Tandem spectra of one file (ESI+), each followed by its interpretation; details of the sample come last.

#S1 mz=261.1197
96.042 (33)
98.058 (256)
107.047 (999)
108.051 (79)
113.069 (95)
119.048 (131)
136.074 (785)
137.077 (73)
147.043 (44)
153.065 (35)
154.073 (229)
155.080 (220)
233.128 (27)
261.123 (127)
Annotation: [M+H]+ of C14H16N2O3; probably cyclo(tyrosyl-prolyl), O=C1NC(Cc2ccc(O)cc2)C(=O)N2CCCC12 or a near isomer. Class: Carboxylic acids and derivatives. RT = 2.4 min.
Candidates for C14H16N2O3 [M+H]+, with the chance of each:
cyclo(tyrosyl-prolyl), O=C1NC(Cc2ccc(O)cc2)C(=O)N2CCCC12 0.87
O=C1NC2CCCN(C2=O)C1Cc1ccc(O)cc1 0.04
not listed 0.09
Annotated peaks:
261.123 precursor
155.080 C7H11N2O2+
147.043 C9H7O2+
136.074 C8H10NO+
119.048 C8H7O+
113.069 C5H9N2O+
107.047 C7H7O+
98.058 C5H8NO+

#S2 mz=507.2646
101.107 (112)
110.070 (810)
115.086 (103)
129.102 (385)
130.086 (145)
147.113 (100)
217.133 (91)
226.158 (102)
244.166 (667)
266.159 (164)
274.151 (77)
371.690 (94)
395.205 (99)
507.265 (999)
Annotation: By mass alone: 115.086 C5H11N2O+, 101.107 C5H13N2+. RT = 3.6 min

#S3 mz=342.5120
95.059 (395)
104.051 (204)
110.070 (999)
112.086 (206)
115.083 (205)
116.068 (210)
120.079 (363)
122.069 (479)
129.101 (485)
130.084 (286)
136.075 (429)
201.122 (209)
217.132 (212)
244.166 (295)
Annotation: By mass alone: 116.068 C5H10NO2+. RT = 3.7 min

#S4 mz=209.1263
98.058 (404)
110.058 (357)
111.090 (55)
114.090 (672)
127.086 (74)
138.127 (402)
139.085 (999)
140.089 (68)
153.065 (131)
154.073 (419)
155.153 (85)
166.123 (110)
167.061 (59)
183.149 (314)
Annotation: Candidate ion formulas, none certain: C11H17N2O2+ (73% of fragment height). By mass alone: 166.123 C10H16NO+, 138.127 C9H16N+. RT = 4.1 min

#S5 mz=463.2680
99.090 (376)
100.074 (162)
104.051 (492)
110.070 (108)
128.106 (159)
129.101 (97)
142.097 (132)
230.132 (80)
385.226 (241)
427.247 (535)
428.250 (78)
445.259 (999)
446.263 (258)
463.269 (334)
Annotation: Neutral losses: H2O to 445.259, 2 H2O to 427.247. By mass alone: 99.090 C5H11N2+. RT = 4.1 min

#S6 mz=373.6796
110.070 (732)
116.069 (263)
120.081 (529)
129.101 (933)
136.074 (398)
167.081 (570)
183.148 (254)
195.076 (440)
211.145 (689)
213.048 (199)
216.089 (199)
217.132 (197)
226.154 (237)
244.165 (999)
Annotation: By mass alone: 116.069 C5H10NO2+. RT = 4.1 min

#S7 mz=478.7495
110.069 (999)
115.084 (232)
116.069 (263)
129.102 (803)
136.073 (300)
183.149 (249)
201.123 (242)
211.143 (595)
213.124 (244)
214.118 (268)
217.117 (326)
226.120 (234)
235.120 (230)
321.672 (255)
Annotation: By mass alone: 116.069 C5H10NO2+, 115.084 C5H11N2O+. RT = 4.2 min

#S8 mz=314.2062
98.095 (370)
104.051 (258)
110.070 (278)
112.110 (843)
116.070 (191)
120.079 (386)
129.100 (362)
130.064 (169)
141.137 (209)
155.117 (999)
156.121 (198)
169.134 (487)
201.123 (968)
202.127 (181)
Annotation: Tentative composition C15H28N3O4+. RT = 4.3 min.
Annotated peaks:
201.123 C9H17N2O3+
169.134 C9H17N2O+
155.117 C8H15N2O+
141.137 C8H17N2+
130.064 C9H8N+
129.100 C6H13N2O+
120.079 C8H10N+
116.070 C5H10NO2+
112.110 C7H14N+
110.070 C5H8N3+
98.095 C6H12N+

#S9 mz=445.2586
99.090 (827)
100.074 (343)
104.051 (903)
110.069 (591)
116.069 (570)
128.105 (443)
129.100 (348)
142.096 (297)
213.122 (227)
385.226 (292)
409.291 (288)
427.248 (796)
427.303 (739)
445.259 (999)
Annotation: Neutral losses: H2O to 427.248. By mass alone: 116.069 C5H10NO2+, 99.090 C5H11N2+. RT = 4.3 min

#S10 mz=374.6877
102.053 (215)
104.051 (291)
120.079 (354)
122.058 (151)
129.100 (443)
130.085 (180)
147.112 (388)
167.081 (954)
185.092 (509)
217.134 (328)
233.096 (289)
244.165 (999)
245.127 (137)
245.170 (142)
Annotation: By mass alone: 102.053 C4H8NO2+. RT = 4.3 min

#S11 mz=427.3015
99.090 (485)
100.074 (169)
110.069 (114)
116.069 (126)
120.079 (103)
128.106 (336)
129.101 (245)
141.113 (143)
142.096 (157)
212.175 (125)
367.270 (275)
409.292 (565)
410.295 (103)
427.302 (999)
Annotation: [M+H]+ of C20H38N6O4; probably leupeptin, CC(=O)NC(CC(C)C)C(=O)NC(CC(C)C)C(=O)NC(C=O)CCCNC(=N)N or a near isomer. Class: Carboxylic acids and derivatives. RT = 4.3 min.
Candidates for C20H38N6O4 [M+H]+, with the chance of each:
leupeptin, CC(=O)NC(CC(C)C)C(=O)NC(CC(C)C)C(=O)NC(C=O)CCCNC(=N)N 0.23
Acetyl-leucyl-isoleucyl-argininal, CCC(C)C(NC(=O)C(CC(C)C)NC(C)=O)C(=O)NC(C=O)CCCNC(=N)N 0.03
not listed 0.74
Annotated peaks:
427.302 precursor
409.292 C20H37N6O3+ loss of H2O
367.270 C19H35N4O3+ loss of CH4N2O
212.175 C11H22N3O+
142.096 C6H12N3O+
141.113 C6H13N4+
129.101 C6H13N2O+
128.106 C7H14NO+
120.079 C8H10N+
116.069 C5H10NO2+
110.069 C5H8N3+
100.074 C5H10NO+
99.090 C5H11N2+

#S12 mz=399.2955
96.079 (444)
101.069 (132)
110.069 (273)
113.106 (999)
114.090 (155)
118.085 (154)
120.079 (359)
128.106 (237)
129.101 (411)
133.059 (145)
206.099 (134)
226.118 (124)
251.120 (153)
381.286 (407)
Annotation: Tentative composition C20H39N4O4+. RT = 4.6 min.
Annotated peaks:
381.286 C20H37N4O3+ loss of H2O
226.118 C10H16N3O3+
133.059 C4H9N2O3+
129.101 C6H13N2O+
128.106 C7H14NO+
120.079 C8H10N+
118.085 C5H12NO2+
114.090 C6H12NO+
113.106 C6H13N2+
110.069 C5H8N3+
101.069 C4H9N2O+
96.079 C6H10N+

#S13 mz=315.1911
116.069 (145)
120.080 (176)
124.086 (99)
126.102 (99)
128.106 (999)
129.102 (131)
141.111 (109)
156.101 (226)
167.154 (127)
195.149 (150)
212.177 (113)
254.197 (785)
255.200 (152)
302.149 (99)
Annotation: Candidate ion formulas, none certain: C15H27N2O5+ (84% of fragment height). By mass alone: 167.154 C10H19N2+, 120.080 C8H10N+, 116.069 C5H10NO2+. RT = 4.7 min

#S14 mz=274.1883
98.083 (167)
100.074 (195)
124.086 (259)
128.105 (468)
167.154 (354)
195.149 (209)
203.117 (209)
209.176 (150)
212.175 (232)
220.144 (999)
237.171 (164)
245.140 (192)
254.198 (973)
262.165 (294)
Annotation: By mass alone: 167.154 C10H19N2+. RT = 4.8 min

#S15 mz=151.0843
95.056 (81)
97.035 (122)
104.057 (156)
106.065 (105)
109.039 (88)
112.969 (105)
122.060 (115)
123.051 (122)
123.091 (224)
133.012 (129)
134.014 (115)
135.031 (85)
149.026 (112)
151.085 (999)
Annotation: Neutral losses: C2H4 to 123.051. By mass alone: 106.065 C7H8N+. RT = 4.8 min

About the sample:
Sample origin: Xenorhabdus
MS platform: impact
Preparation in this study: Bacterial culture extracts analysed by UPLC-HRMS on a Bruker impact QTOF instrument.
Dataset: Xenorhabdus Photorhabdus GoetheUni
